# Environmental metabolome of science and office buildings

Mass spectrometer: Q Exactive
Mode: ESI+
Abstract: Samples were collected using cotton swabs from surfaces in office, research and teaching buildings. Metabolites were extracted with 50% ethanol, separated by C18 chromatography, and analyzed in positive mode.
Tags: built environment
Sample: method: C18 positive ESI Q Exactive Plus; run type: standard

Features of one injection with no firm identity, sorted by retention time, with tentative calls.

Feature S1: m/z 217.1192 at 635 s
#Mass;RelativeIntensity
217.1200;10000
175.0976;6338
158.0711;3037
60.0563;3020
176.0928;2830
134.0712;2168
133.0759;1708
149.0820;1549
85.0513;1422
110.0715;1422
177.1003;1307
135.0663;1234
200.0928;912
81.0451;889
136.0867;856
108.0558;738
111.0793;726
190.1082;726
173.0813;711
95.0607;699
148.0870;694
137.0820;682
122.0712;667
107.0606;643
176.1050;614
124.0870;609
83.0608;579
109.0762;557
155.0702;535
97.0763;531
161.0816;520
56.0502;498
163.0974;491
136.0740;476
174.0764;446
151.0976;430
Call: Best ion formula, uncertain: C10H13N6+. (p = 0.81).
Peaks: 56.0502 C3H6N+; 81.0451 C4H5N2+; 83.0608 C4H7N2+; 95.0607 C5H7N2+; 97.0763 C5H9N2+; 107.0606 C6H7N2+; 108.0558 C5H6N3+; 109.0762 C6H9N2+; 110.0715 C5H8N3+; 122.0712 C6H8N3+ loss of C4H5N3; 124.0870 C6H10N3+ loss of C4H3N3; 133.0759 C8H9N2+ loss of C2H4N4; 134.0712 C7H8N3+ loss of C3H5N3; 135.0663 C6H7N4+ loss of C4H6N2; 136.0867 C7H10N3+ loss of C3H3N3; 137.0820 C6H9N4+ loss of C4H4N2; 148.0870 C8H10N3+ loss of C2H3N3; 149.0820 C7H9N4+ loss of C3H4N2; 151.0976 C7H11N4+ loss of C3H2N2; 158.0711 C9H8N3+ loss of CH5N3; 161.0816 C8H9N4+ loss of C2H4N2; 163.0974 C8H11N4+ loss of C2H2N2; 175.0976 C9H11N4+ loss of CH2N2; 176.0928 C8H10N5+ loss of C2H3N; 190.1082 C9H12N5+ loss of HCN; 200.0928 C10H10N5+ loss of NH3; 217.1200 C10H13N6+ (precursor)

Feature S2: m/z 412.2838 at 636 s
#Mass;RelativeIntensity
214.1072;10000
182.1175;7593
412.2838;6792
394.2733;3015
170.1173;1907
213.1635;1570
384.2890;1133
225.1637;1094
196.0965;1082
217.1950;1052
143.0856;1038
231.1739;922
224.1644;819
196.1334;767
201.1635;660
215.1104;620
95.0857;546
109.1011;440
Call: Ion formula C26H38NO3+; adduct and structure open. Class: Prenol lipids. (p = 0.99).
Peaks: 95.0857 C7H11+; 109.1011 C8H13+; 143.0856 C11H11+; 170.1173 C9H16NO2+; 182.1175 C10H16NO2+; 196.0965 C10H14NO3+; 196.1334 C11H18NO2+; 201.1635 C15H21+; 213.1635 C16H21+; 217.1950 C16H25+; 224.1644 C13H22NO2+; 225.1637 C17H21+; 231.1739 C16H23O+; 384.2890 C25H38NO2+ loss of CO; 394.2733 C26H36NO2+ loss of H2O; 412.2838 C26H38NO3+ (precursor)

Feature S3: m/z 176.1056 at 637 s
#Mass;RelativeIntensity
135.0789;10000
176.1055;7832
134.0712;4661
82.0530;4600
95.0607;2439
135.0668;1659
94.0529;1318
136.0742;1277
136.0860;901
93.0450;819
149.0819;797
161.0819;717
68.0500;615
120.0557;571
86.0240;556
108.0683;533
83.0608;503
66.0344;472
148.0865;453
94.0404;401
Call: By mass alone: 135.0668 C6H7N4+, 134.0712 C7H8N3+, 120.0557 C6H6N3+, 68.0500 C4H6N+. Formula: undetermined. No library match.

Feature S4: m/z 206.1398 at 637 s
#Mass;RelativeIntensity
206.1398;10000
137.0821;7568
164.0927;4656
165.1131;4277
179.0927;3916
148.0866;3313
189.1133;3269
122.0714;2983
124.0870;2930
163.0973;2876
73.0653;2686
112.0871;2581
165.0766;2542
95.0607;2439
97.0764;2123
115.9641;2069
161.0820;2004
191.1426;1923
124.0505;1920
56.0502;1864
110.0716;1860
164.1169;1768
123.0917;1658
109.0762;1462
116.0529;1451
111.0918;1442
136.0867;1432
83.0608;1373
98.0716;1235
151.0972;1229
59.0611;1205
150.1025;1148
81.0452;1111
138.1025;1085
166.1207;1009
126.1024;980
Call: Best ion formula, uncertain: C10H16N5+. (p = 0.68).
Peaks: 56.0502 C3H6N+; 59.0611 C2H7N2+; 81.0452 C4H5N2+; 83.0608 C4H7N2+; 95.0607 C5H7N2+; 97.0764 C5H9N2+; 98.0716 C4H8N3+; 109.0762 C6H9N2+ loss of C4H7N3; 110.0716 C5H8N3+ loss of C5H8N2; 111.0918 C6H11N2+ loss of C4H5N3; 112.0871 C5H10N3+ loss of C5H6N2; 122.0714 C6H8N3+ loss of C4H8N2; 123.0917 C7H11N2+ loss of C3H5N3; 124.0870 C6H10N3+ loss of C4H6N2; 126.1024 C6H12N3+ loss of C4H4N2; 136.0867 C7H10N3+ loss of C3H6N2; 137.0821 C6H9N4+ loss of C4H7N; 138.1025 C7H12N3+ loss of C3H4N2; 148.0866 C8H10N3+ loss of C2H6N2; 150.1025 C8H12N3+ loss of C2H4N2; 151.0972 C7H11N4+ loss of C3H5N; 161.0820 C8H9N4+ loss of C2H7N; 163.0973 C8H11N4+ loss of C2H5N; 164.0927 C7H10N5+ loss of C3H6; 165.1131 C8H13N4+ loss of C2H3N; 166.1207 C8H14N4+•; 189.1133 C10H13N4+ loss of NH3; 206.1398 C10H16N5+ (precursor)

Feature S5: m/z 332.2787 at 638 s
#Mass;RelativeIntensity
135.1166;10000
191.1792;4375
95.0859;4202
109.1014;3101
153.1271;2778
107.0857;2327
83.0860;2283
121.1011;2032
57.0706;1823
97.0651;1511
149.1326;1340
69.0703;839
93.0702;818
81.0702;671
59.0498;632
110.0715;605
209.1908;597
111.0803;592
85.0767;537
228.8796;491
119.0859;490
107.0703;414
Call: Ion C18H38NO4+, likely [M+NH4]+ of C18H34O4; structure open. (p = 0.88).
Possible structures for C18H34O4 [M+NH4]+ (probability): 0.18 CC(C)CC(C)(C#CC(C)(CC(C)C)OCCO)OCCO; 0.82 none of these
Peaks: 57.0706 C4H9+; 59.0498 C3H7O+; 69.0703 C5H9+; 81.0702 C6H9+; 83.0860 C6H11+; 93.0702 C7H9+; 95.0859 C7H11+; 97.0651 C6H9O+; 107.0703 C4H11O3+; 107.0857 C8H11+; 109.1014 C8H13+; 111.0803 C7H11O+; 119.0859 C9H11+; 121.1011 C9H13+; 135.1166 C10H15+; 149.1326 C11H17+; 153.1271 C10H17O+

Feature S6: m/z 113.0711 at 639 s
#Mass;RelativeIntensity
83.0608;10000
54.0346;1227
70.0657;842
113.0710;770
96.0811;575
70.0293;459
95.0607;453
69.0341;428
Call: Ion C5H9N2O+, likely [M+H]+ of C5H8N2O; structure open. (p = 0.76).
Peaks: 54.0346 C3H4N+ loss of C2H5NO; 69.0341 C4H5O+ loss of CH4N2; 70.0293 C3H4NO+ loss of C2H5N; 70.0657 C4H8N+ loss of HNCO; 83.0608 C4H7N2+ loss of CH2O; 95.0607 C5H7N2+ loss of H2O; 113.0710 C5H9N2O+ (precursor)

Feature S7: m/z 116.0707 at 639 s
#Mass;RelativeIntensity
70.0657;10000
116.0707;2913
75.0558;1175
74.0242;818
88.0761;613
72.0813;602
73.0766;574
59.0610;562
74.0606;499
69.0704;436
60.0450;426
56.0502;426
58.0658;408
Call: Tentatively Proline, O=C(O)C1CCCN1 (C5H9NO2, [M+H]+). (p = 0.64).
Possible structures for C5H9NO2 [M+H]+ (probability): 0.64 Proline, O=C(O)C1CCCN1; 0.05 2-(prop-1-enylamino)acetic acid, CC=CNCC(=O)O; 0.31 none of these
Peaks: 56.0502 C3H6N+ loss of C2H4O2; 58.0658 C3H8N+ loss of C2H2O2; 60.0450 C2H6NO+ loss of C3H4O; 70.0657 C4H8N+ loss of CH2O2; 72.0813 C4H10N+ loss of CO2; 74.0242 C2H4NO2+ loss of C3H6; 74.0606 C3H8NO+ loss of C2H2O; 88.0761 C4H10NO+ loss of CO; 116.0707 C5H10NO2+ (precursor)

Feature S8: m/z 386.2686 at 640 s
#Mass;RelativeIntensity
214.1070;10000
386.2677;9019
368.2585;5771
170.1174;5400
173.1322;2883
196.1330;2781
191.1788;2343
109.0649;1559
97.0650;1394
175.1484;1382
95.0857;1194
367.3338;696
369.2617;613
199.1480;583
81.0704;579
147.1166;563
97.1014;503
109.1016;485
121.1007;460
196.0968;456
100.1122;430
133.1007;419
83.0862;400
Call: Ion C24H36NO3+, likely [M+H]+ of C24H35NO3; structure open. (p = 0.88).
Peaks: 81.0704 C6H9+; 83.0862 C6H11+; 95.0857 C7H11+; 97.0650 C6H9O+; 97.1014 C7H13+; 100.1122 C6H14N+; 109.0649 C7H9O+; 109.1016 C8H13+; 121.1007 C9H13+; 133.1007 C10H13+; 147.1166 C11H15+; 170.1174 C9H16NO2+; 173.1322 C13H17+; 175.1484 C13H19+; 196.0968 C10H14NO3+; 196.1330 C11H18NO2+; 199.1480 C15H19+; 368.2585 C24H34NO2+ loss of H2O; 386.2677 C24H36NO3+ (precursor)

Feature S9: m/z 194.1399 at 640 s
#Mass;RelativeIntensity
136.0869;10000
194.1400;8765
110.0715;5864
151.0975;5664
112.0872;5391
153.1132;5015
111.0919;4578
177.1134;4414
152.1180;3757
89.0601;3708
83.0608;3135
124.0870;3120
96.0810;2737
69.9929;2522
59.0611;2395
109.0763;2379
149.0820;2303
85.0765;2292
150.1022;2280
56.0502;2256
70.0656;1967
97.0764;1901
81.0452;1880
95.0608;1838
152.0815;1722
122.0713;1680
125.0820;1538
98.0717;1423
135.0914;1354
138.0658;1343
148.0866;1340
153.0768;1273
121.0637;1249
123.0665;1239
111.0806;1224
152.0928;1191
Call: Best ion formula, uncertain: C9H16N5+. (p = 0.57).
Peaks: 56.0502 C3H6N+; 59.0611 C2H7N2+; 70.0656 C4H8N+; 81.0452 C4H5N2+; 83.0608 C4H7N2+; 85.0765 C4H9N2+; 95.0608 C5H7N2+ loss of C4H9N3; 96.0810 C6H10N+ loss of C3H6N4; 97.0764 C5H9N2+ loss of C4H7N3; 98.0717 C4H8N3+ loss of C5H8N2; 109.0763 C6H9N2+ loss of C3H7N3; 110.0715 C5H8N3+ loss of C4H8N2; 111.0919 C6H11N2+ loss of C3H5N3; 112.0872 C5H10N3+ loss of C4H6N2; 121.0637 C6H7N3+•; 122.0713 C6H8N3+ loss of C3H8N2; 123.0665 C5H7N4+ loss of C4H9N; 124.0870 C6H10N3+ loss of C3H6N2; 125.0820 C5H9N4+ loss of C4H7N; 135.0914 C8H11N2+ loss of CH5N3; 136.0869 C7H10N3+ loss of C2H6N2; 148.0866 C8H10N3+ loss of CH6N2; 149.0820 C7H9N4+ loss of C2H7N; 150.1022 C8H12N3+ loss of CH4N2; 151.0975 C7H11N4+ loss of C2H5N; 152.0928 C6H10N5+ loss of C3H6; 152.1180 C8H14N3+ loss of CH2N2; 153.1132 C7H13N4+ loss of C2H3N; 194.1400 C9H16N5+ (precursor)

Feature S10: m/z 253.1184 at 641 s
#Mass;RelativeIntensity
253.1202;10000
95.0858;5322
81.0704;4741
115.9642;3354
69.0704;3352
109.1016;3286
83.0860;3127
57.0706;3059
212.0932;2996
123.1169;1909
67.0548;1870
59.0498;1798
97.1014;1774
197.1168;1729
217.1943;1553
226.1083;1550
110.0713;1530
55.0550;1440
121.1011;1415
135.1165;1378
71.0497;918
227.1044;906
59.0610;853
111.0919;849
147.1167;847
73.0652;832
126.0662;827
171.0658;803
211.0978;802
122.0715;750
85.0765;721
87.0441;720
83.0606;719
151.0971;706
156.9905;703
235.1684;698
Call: Best ion formula, uncertain: C12H17N2O4+. The call may need more than this one scan. (p = 0.74).
Peaks: 55.0550 C4H7+; 57.0706 C4H9+; 59.0498 C3H7O+; 59.0610 C2H7N2+; 67.0548 C5H7+; 69.0704 C5H9+; 71.0497 C4H7O+; 73.0652 C4H9O+; 81.0704 C6H9+; 83.0606 C4H7N2+; 83.0860 C6H11+; 85.0765 C4H9N2+; 87.0441 C4H7O2+; 95.0858 C7H11+; 97.1014 C7H13+; 109.1016 C8H13+; 111.0919 C6H11N2+; 121.1011 C9H13+; 123.1169 C9H15+; 135.1165 C10H15+; 147.1167 C11H15+; 171.0658 C8H11O4+ loss of C4H6N2; 197.1168 C11H17O3+ loss of CN2O; 211.0978 C11H15O4+ loss of CH2N2; 226.1083 C11H16NO4+ loss of HCN; 253.1202 C12H17N2O4+ (precursor)

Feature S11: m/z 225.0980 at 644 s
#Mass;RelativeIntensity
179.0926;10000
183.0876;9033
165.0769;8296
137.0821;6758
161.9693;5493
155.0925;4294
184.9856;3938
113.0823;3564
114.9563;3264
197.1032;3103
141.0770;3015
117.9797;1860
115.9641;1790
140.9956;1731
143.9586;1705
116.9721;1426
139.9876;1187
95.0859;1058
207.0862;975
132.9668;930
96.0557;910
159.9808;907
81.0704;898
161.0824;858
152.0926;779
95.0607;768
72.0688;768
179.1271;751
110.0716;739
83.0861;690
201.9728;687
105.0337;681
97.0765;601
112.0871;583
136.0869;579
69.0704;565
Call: Ion C9H13N4O3+, likely [M+H]+ of C9H12N4O3; structure open. (p = 0.71).
Peaks: 69.0704 C5H9+; 81.0704 C6H9+; 83.0861 C6H11+; 95.0607 C5H7N2+; 95.0859 C7H11+; 96.0557 C4H6N3+; 97.0765 C5H9N2+; 105.0337 C7H5O+; 110.0716 C5H8N3+; 112.0871 C5H10N3+; 113.0823 C4H9N4+; 136.0869 C7H10N3+ loss of C2H3NO3; 137.0821 C6H9N4+ loss of C3H4O3; 141.0770 C5H9N4O+ loss of C4H4O2; 155.0925 C6H11N4O+ loss of C3H2O2; 161.0824 C8H9N4+ loss of CH2O2 + H2O; 165.0769 C7H9N4O+ loss of C2H4O2; 179.0926 C8H11N4O+ loss of CH2O2; 183.0876 C7H11N4O2+ loss of C2H2O; 197.1032 C8H13N4O2+ loss of CO

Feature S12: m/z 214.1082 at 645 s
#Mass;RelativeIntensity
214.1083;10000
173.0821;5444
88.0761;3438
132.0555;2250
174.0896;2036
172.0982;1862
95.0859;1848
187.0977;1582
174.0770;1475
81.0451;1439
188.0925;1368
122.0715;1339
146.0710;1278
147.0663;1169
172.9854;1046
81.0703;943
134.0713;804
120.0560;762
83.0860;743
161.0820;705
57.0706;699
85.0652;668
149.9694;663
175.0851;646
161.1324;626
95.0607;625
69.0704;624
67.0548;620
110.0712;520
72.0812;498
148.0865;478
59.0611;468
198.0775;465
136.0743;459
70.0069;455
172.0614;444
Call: Best ion formula, uncertain: C11H12N5+. The call may need more than this one scan. (p = 0.79).
Peaks: 59.0611 C2H7N2+; 67.0548 C5H7+; 69.0704 C5H9+; 81.0451 C4H5N2+; 81.0703 C6H9+; 95.0607 C5H7N2+; 110.0712 C5H8N3+; 120.0560 C6H6N3+ loss of C5H6N2; 122.0715 C6H8N3+ loss of C5H4N2; 132.0555 C7H6N3+ loss of C4H6N2; 134.0713 C7H8N3+ loss of C4H4N2; 146.0710 C8H8N3+ loss of C3H4N2; 147.0663 C7H7N4+ loss of C4H5N; 148.0865 C8H10N3+ loss of C3H2N2; 161.0820 C8H9N4+ loss of C3H3N; 172.0614 C8H6N5+ loss of C3H6; 173.0821 C9H9N4+ loss of C2H3N; 174.0770 C8H8N5+ loss of C3H4; 174.0896 C9H10N4+•; 187.0977 C10H11N4+ loss of HCN; 188.0925 C9H10N5+ loss of C2H2; 198.0775 C10H8N5+ loss of CH4; 214.1083 C11H12N5+ (precursor)

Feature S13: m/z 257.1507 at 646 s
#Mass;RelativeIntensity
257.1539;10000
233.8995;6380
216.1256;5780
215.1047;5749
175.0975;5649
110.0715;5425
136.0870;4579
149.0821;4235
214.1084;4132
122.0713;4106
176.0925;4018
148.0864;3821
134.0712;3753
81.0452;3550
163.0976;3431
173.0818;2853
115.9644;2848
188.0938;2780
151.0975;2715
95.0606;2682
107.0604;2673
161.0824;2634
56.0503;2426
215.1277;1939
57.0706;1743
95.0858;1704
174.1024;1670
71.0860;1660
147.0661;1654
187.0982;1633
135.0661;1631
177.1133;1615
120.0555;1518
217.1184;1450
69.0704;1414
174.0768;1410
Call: Ion formula C13H17N6+; adduct and structure open. This ion alone may not settle the call. (p = 0.94).
Peaks: 56.0503 C3H6N+; 57.0706 C4H9+; 69.0704 C5H9+; 71.0860 C5H11+; 81.0452 C4H5N2+; 95.0606 C5H7N2+; 95.0858 C7H11+; 107.0604 C6H7N2+; 110.0715 C5H8N3+; 120.0555 C6H6N3+; 122.0713 C6H8N3+; 134.0712 C7H8N3+; 135.0661 C6H7N4+; 136.0870 C7H10N3+; 147.0661 C7H7N4+; 148.0864 C8H10N3+; 149.0821 C7H9N4+; 151.0975 C7H11N4+; 161.0824 C8H9N4+ loss of C5H8N2; 163.0976 C8H11N4+ loss of C5H6N2; 173.0818 C9H9N4+ loss of C4H8N2; 174.1024 C10H12N3+ loss of C3H5N3; 175.0975 C9H11N4+ loss of C4H6N2; 176.0925 C8H10N5+ loss of C5H7N; 187.0982 C10H11N4+ loss of C3H6N2; 188.0938 C9H10N5+ loss of C4H7N; 214.1084 C11H12N5+ loss of C2H5N; 215.1047 C10H11N6+ loss of C3H6; 216.1256 C11H14N5+ loss of C2H3N; 257.1539 C13H17N6+ (precursor)

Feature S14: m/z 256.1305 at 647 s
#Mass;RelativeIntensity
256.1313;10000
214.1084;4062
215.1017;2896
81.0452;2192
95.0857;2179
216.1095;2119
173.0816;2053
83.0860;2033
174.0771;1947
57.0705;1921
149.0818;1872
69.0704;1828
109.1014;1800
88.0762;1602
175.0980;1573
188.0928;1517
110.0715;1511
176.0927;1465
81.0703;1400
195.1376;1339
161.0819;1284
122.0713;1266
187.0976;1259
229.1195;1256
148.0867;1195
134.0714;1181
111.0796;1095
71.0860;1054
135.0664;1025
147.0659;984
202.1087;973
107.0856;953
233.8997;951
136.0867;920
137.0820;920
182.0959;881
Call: Neutral losses: HCN to 229.1195. By mass alone: 148.0867 C8H10N3+, 136.0867 C7H10N3+, 134.0714 C7H8N3+, 122.0713 C6H8N3+, 110.0715 C5H8N3+, 109.1014 C8H13+, 107.0856 C8H11+, 95.0857 C7H11+, 88.0762 C4H10NO+, 83.0860 C6H11+, 81.0703 C6H9+, 81.0452 C4H5N2+, 71.0860 C5H11+, 69.0704 C5H9+, 57.0705 C4H9+. Formula: undetermined. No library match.

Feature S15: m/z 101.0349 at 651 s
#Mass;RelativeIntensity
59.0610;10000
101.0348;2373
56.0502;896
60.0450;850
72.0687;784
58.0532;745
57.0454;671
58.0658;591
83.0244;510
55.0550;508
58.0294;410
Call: Ion C3H5N2O2+, likely [M+H]+ of C3H4N2O2; structure open. Some main peaks are unassigned, so the spectrum may be mixed.

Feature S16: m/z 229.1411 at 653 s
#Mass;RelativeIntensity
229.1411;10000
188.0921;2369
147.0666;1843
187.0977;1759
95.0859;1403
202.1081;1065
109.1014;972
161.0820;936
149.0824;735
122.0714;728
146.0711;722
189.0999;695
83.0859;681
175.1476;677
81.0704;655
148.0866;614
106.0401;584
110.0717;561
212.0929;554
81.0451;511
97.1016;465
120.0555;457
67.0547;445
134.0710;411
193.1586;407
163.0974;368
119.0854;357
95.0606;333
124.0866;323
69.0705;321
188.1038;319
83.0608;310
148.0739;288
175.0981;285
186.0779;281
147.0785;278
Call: By mass alone: 149.0824 C7H9N4+, 148.0866 C8H10N3+, 134.0710 C7H8N3+, 124.0866 C6H10N3+, 122.0714 C6H8N3+, 120.0555 C6H6N3+, 110.0717 C5H8N3+, 106.0401 C5H4N3+, 95.0606 C5H7N2+, 83.0608 C4H7N2+, 81.0451 C4H5N2+. Formula: undetermined. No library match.
